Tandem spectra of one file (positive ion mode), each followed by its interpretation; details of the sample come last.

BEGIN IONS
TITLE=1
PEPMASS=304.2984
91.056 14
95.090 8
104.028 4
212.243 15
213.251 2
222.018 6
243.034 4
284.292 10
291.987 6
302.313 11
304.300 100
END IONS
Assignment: Best ion formula, uncertain: C21H38N+. Eluted at 339 s.

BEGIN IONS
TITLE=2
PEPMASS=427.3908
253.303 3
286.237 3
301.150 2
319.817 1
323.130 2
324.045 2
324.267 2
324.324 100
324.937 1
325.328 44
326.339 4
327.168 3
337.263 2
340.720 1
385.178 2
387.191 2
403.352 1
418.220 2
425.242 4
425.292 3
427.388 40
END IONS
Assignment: Best ion formula, uncertain: C25H51N2O3+. A better scan would help confirm this. Estimated probability 0.89. Eluted at 385 s.
Ranked candidates for C25H50N2O3 [M+H]+: carboxymethyl-dimethyl-[3-(octadecanoylamino)propyl]azanium, CCCCCCCCCCCCCCCCCC(=O)NCCC[N+](C)(C)CC(=O)[O-], p=35%; CC(C)CCCCCCCCCCCCCCC(=O)NCCC[N+](C)(C)CC(=O)[O-], p=6%; something else, p=59%

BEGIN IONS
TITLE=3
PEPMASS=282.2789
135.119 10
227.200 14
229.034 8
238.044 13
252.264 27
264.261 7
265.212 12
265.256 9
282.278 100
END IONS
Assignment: Ion formula C18H36NO+; adduct and structure open. Eluted at 329 s.

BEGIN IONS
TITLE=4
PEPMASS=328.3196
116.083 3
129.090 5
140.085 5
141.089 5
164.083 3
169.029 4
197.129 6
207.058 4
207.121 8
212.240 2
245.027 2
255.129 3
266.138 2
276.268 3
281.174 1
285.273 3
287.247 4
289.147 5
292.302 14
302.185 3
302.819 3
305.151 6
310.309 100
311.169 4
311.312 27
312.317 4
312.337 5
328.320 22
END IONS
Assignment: Precursor loses H2O to 310.309. Likely formula C20H41NO2 ([M+H]+, ion C20H42NO2+). Estimated probability 0.79. Eluted at 357 s.
Ranked candidates for C20H41NO2 [M+H]+: N,N-Dimethylsphingosine, CCCCCCCCCCCCCC=CC(O)C(CO)N(C)C, p=10%; 2-(methylamino)nonadec-4-ene-1,3-diol, CCCCCCCCCCCCCCC=CC(O)C(CO)NC, p=4%; something else, p=86%

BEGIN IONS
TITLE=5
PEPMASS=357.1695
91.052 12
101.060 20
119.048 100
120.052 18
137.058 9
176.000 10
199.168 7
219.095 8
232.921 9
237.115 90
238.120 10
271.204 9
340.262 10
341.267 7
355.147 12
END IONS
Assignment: Best ion formula, uncertain: C21H25O5+. A better scan would help confirm this. Much of the strong signal is not assigned to this ion. Eluted at 330 s.

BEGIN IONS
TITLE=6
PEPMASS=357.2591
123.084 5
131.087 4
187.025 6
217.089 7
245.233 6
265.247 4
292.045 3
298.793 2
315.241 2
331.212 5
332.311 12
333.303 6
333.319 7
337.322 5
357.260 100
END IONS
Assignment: Ion formula C18H38NaO5+; adduct and structure open. Another ion of the same compound would help confirm this. Eluted at 355 s.

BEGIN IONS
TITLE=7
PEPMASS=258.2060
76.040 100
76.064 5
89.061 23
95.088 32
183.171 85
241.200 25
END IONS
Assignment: Ion formula C14H28NO3+; adduct and structure open. A better scan would help confirm this. Eluted at 328 s.

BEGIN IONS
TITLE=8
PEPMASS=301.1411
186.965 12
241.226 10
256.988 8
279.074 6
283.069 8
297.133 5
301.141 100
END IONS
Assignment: Best ion formula, uncertain: C16H22NaO4+. A better scan would help confirm this. Eluted at 373 s.

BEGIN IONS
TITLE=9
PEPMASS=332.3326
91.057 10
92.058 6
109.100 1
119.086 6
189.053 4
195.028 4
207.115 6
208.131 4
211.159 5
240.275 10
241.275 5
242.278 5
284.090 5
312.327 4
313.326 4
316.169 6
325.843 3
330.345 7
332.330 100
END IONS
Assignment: Ion formula C23H42N+; adduct and structure open. A better scan would help confirm this. Eluted at 368 s.

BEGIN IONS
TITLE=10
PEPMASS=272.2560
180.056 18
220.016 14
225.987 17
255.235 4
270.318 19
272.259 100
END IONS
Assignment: Ion formula C16H34NO2+; adduct and structure open. A better scan would help confirm this. Eluted at 365 s.

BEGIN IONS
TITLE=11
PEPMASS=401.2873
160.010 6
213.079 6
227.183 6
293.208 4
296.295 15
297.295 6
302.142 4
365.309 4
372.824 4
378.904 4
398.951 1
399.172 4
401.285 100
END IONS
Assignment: Ion formula C20H42NaO6+; adduct and structure open. Another ion of the same compound would help confirm this. Eluted at 356 s.

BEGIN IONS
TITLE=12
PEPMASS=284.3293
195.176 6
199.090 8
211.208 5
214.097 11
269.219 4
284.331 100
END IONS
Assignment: Best ion formula, uncertain: C19H42N+. A better scan would help confirm this. Eluted at 368 s.

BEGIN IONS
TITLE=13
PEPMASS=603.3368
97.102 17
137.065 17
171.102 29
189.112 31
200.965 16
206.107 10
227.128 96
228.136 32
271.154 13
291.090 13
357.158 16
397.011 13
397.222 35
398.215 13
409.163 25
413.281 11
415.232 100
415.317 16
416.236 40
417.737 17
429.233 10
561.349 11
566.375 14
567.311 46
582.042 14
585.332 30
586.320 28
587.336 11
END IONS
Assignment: Fragment formulas: 415.232 C21H35O8+, 227.128 C12H19O4+. Best ion formula, uncertain: C30H51O12+. Estimated probability 0.84. Eluted at 319 s.

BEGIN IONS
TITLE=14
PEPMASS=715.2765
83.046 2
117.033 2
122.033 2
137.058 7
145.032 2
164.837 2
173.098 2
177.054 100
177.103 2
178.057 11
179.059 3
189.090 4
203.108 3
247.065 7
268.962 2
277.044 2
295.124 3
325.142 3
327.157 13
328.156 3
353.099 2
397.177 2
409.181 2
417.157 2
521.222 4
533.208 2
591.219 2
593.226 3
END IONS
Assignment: Assigned ions: 327.157 C20H23O4+, 177.054 C10H9O3+. Likely COc1cc(C=CC(=O)OCC(Cc2ccc(O)c(OC)c2)C(COC(=O)C=Cc2ccc(O)c(OC)c2)Cc2ccc(O)c(OC)c2)ccc1O (C40H42O12, [M+H]+). Estimated probability 0.71. Eluted at 319 s.
Ranked candidates for C40H42O12 [M+H]+: COc1cc(C=CC(=O)OCC(Cc2ccc(O)c(OC)c2)C(COC(=O)C=Cc2ccc(O)c(OC)c2)Cc2ccc(O)c(OC)c2)ccc1O, p=71%; COc1ccc(C=CC(=O)OCC(Cc2ccc(O)c(OC)c2)C(COC(=O)C=Cc2ccc(O)c(OC)c2)Cc2ccc(O)c(OC)c2)cc1O, p=4%; something else, p=25%

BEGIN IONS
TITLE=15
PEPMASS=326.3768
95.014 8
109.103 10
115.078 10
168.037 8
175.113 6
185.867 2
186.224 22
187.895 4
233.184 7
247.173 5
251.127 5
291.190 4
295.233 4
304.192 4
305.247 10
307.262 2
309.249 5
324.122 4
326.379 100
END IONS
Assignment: Best ion formula, uncertain: C22H48N+. Eluted at 385 s.

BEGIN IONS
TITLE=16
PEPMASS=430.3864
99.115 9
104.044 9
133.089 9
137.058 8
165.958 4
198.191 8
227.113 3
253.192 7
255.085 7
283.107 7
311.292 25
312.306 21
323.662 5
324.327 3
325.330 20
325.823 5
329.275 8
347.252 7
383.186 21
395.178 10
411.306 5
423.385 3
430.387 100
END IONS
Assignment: Best ion formula, uncertain: C25H52NO4+. A better scan would help confirm this. Eluted at 389 s.

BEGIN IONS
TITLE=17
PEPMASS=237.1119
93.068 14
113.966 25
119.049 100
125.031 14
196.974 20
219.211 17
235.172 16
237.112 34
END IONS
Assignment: Best ion formula, uncertain: C13H17O4+. Eluted at 330 s.

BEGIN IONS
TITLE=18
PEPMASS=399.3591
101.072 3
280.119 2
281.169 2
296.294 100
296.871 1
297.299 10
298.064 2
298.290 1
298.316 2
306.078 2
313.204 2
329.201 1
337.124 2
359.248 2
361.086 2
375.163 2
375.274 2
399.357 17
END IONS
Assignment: Likely pendecamaine, CCCCCCCCCCCCCCCC(=O)NCCC[N+](C)(C)CC(=O)[O-] or a close isomer (C23H46N2O3, [M+H]+). A better scan would help confirm this. Estimated probability 0.76. Eluted at 351 s.
Ranked candidates for C23H46N2O3 [M+H]+: pendecamaine, CCCCCCCCCCCCCCCC(=O)NCCC[N+](C)(C)CC(=O)[O-], p=76%; something else, p=24%

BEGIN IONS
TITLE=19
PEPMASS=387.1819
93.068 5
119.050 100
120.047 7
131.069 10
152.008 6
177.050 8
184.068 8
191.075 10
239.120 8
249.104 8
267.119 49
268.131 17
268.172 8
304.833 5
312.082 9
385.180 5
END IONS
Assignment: Best ion formula, uncertain: C22H27O6+. A better scan would help confirm this. Estimated probability 0.71. Eluted at 319 s.
Ranked candidates for C22H26O6 [M+H]+: Cc1ccc(C2OCC(C(O)C(O)C3COC(c4ccc(C)cc4)O3)O2)cc1, p=7%; O=C(Cc1ccccc1)c1ccc2c(c1)OCCOCCOCCOCCO2, p=3%; something else, p=90%

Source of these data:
Source: Homo sapiens
MS platform: maXis
Preparation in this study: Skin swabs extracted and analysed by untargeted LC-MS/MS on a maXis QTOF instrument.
Material: skin swab
Clinical group: healthy
Dataset: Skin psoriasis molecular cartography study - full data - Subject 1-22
Tags: Skin, Psoriasis
